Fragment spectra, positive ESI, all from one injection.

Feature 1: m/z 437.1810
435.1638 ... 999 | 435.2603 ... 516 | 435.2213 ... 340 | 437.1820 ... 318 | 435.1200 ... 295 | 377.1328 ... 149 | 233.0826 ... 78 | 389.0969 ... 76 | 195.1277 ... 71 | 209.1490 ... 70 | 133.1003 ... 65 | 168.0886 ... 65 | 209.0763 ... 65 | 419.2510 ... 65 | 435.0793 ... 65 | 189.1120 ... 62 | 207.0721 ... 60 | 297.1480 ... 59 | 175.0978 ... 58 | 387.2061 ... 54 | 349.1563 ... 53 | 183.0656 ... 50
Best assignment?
Tentative composition C20H30NaO9+. A better scan would help confirm this. Observed at 252 s.

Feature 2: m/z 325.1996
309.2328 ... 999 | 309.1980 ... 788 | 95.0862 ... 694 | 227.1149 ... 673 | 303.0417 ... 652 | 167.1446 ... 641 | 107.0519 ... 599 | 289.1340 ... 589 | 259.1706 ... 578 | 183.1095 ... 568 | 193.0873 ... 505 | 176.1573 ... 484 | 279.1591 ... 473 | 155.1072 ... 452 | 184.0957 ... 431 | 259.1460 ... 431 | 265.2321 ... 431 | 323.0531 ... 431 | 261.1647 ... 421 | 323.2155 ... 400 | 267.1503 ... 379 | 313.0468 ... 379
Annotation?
Mass differences fit C2H6O to 279.1591. Fragments with one fitting formula: 95.0862 C7H11+. Formula: undetermined. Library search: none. Observed at 322 s.

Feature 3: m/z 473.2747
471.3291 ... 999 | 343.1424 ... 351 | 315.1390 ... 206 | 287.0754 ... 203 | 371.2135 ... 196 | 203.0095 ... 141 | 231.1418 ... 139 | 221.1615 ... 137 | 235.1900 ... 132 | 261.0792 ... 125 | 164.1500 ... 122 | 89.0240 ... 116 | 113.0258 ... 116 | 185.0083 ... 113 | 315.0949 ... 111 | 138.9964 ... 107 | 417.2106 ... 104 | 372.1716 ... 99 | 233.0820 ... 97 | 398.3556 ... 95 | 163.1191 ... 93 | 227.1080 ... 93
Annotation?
Mass differences fit C4H8 to 417.2106. Formula: undetermined. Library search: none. Observed at 437 s.

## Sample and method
Source given for the study: environmental samples
MS platform: maXis
Treatment: cadaver decomposition
Setting: semi-arid steppe facility
Material: soil swab near human cadaver
Method: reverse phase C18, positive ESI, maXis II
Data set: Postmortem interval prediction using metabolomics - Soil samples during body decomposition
